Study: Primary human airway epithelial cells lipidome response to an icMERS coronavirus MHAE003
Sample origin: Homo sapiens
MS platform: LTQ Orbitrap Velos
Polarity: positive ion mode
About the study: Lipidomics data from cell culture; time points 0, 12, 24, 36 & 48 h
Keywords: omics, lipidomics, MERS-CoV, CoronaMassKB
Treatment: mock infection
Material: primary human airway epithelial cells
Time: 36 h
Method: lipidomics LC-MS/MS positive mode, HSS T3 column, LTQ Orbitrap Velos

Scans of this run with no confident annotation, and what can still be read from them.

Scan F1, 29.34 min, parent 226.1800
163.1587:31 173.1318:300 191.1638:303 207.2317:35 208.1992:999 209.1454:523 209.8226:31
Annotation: Composition C13H24NO2+; not identified further. A better scan would help confirm this. Some main peaks are unassigned, so the spectrum may be mixed.

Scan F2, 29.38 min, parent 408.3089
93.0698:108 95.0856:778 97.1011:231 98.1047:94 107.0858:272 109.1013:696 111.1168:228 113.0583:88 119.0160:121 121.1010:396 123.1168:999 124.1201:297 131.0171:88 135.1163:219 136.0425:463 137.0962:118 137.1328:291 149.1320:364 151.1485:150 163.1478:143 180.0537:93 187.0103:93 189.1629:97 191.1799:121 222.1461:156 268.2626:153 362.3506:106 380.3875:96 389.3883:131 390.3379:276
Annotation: Ion formula probably C24H42NO4+. A better scan would help confirm this.
Annotated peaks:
- 93.0698 C7H9+
- 95.0856 C7H11+
- 97.1011 C7H13+
- 107.0858 C8H11+
- 109.1013 C8H13+
- 111.1168 C8H15+
- 121.1010 C9H13+
- 123.1168 C9H15+
- 135.1163 C10H15+
- 137.0962 C9H13O+
- 137.1328 C10H17+
- 149.1320 C11H17+
- 151.1485 C11H19+
- 163.1478 C12H19+
- 189.1629 C14H21+
- 191.1799 C14H23+
- 268.2626 C17H34NO+
Candidates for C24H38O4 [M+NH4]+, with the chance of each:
- Dioctyl Phthalate, CCCCCCCCOC(=O)c1ccccc1C(=O)OCCCCCCCC, p=0.11
- something else, p=0.89

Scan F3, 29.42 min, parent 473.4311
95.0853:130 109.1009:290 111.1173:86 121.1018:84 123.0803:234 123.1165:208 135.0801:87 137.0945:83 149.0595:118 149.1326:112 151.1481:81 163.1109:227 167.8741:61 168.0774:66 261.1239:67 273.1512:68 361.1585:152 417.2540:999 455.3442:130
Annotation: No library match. No formula scored well. Small ions: 151.1481 C11H19+, 149.1326 C11H17+, 123.1165 C9H15+, 121.1018 C9H13+, 111.1173 C8H15+, 109.1009 C8H13+, 95.0853 C7H11+.

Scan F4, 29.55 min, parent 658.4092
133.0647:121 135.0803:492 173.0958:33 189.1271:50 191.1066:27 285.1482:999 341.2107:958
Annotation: Likely formula C41H52O6 ([M+NH4]+, ion C41H56NO6+). Class: Benzene and substituted derivatives.
Annotated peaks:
- 133.0647 C9H9O+
- 135.0803 C9H11O+
- 189.1271 C13H17O+
- 285.1482 C18H21O3+
- 341.2107 C22H29O3+
Candidates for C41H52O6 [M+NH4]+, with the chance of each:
- CC(C)(C)c1ccc(OCC(O)COc2ccc(C(C)(C)c3ccc(OCC(O)COc4ccc(C(C)(C)C)cc4)cc3)cc2)cc1 (in silico), p=0.22
- something else, p=0.78

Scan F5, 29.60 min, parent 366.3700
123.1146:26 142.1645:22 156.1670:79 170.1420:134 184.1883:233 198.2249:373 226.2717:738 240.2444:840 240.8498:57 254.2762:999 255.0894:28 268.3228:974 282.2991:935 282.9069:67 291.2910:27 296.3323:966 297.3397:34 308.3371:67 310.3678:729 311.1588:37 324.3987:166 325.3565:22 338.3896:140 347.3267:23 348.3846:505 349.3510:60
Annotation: Composition C24H48NO+; not identified further. A better scan would help confirm this. Some main peaks are unassigned, so the spectrum may be mixed.

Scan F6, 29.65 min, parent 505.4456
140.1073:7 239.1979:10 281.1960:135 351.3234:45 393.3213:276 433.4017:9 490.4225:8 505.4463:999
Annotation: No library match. Tentative formulas, best first: C29H61O6+ (score 0.59, explains 73%). The first would be C29H60O6 as [M+H]+. If C29H61O6+: assigned ions: 393.3213 C21H45O6+, 281.1960 C13H29O6+.

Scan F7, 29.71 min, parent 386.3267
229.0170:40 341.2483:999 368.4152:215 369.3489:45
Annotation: Ion formula probably C22H44NO4+. Some main peaks are unassigned, so the spectrum may be mixed.

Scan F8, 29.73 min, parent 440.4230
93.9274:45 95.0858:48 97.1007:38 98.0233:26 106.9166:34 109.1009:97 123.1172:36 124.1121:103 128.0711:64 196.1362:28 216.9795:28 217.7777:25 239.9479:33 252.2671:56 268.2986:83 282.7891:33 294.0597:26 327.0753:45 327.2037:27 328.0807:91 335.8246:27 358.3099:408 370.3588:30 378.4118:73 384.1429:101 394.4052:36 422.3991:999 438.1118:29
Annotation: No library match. No formula scored well. Small ions: 128.0711 C6H10NO2+, 124.1121 C8H14N+, 109.1009 C8H13+.

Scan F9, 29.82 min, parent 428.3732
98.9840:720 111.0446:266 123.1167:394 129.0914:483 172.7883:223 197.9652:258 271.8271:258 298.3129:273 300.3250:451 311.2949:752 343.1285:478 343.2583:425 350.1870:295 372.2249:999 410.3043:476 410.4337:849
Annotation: Ion formula probably C25H50NO4+.

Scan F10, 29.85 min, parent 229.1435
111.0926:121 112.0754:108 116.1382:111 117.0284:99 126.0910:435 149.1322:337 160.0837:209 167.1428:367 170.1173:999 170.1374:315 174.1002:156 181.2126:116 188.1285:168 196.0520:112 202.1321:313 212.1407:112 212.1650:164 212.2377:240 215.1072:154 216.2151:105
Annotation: Ion formula probably C12H21O4+. A better scan would help confirm this. Some main peaks are unassigned, so the spectrum may be mixed.

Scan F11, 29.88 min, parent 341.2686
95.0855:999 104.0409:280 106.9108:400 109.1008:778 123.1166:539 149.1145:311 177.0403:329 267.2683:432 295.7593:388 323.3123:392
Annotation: Ion formula probably C20H37O4+.
Annotated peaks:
- 95.0855 C7H11+
- 109.1008 C8H13+
- 123.1166 C9H15+
- 267.2683 C18H35O+ loss of C2H2O3

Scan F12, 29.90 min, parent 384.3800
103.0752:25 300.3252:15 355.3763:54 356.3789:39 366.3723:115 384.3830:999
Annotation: Ion formula probably C24H50NO2+.
Annotated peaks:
- 103.0752 C5H11O2+
- 300.3252 C19H42NO+ loss of C5H8O
- 366.3723 C24H48NO+ loss of H2O
- 384.3830 C24H50NO2+ (precursor)

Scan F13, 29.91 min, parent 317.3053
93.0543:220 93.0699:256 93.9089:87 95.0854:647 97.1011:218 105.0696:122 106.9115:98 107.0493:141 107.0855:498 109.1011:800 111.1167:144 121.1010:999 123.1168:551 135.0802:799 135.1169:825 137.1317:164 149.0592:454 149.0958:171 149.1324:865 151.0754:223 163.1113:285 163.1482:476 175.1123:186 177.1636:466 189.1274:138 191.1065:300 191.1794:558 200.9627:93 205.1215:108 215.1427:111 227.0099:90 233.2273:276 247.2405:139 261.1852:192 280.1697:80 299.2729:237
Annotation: Tentatively the lipid MG O-16:0 (C19H40O3, [M+H]+).
Annotated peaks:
- 93.0543 C3H9O3+
- 93.0699 C7H9+
- 95.0854 C7H11+
- 97.1011 C7H13+
- 107.0855 C8H11+
- 109.1011 C8H13+
- 111.1167 C8H15+
- 121.1010 C9H13+
- 123.1168 C9H15+
- 135.1169 C10H15+
- 137.1317 C10H17+
- 149.1324 C11H17+
- 163.1482 C12H19+
- 233.2273 C17H29+ loss of C2H12O3
- 247.2405 C18H31+ loss of CH10O3

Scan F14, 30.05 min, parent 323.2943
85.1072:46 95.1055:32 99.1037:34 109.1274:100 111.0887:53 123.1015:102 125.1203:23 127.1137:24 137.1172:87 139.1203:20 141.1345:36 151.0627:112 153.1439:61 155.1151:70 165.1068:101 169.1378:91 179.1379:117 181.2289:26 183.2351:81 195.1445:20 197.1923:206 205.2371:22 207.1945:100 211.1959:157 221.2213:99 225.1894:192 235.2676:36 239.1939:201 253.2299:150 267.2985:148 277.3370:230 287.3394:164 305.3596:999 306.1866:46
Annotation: Composition C21H39O2+; not identified further. A better scan would help confirm this. Some main peaks are unassigned, so the spectrum may be mixed.

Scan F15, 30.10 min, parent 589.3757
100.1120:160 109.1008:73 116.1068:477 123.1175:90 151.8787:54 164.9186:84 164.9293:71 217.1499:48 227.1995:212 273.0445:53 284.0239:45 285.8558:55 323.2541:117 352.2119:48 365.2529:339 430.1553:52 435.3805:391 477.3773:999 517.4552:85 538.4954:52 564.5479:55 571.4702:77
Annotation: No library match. No formula scored well. Small ions: 123.1175 C9H15+, 109.1008 C8H13+, 100.1120 C6H14N+.

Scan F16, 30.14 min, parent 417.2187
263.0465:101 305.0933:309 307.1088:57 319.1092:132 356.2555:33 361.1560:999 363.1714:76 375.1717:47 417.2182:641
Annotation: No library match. Tentative formulas, best first: C24H34O4P+ (score 0.29, explains 95%). Losses from the precursor: C4H8 to 361.1560.
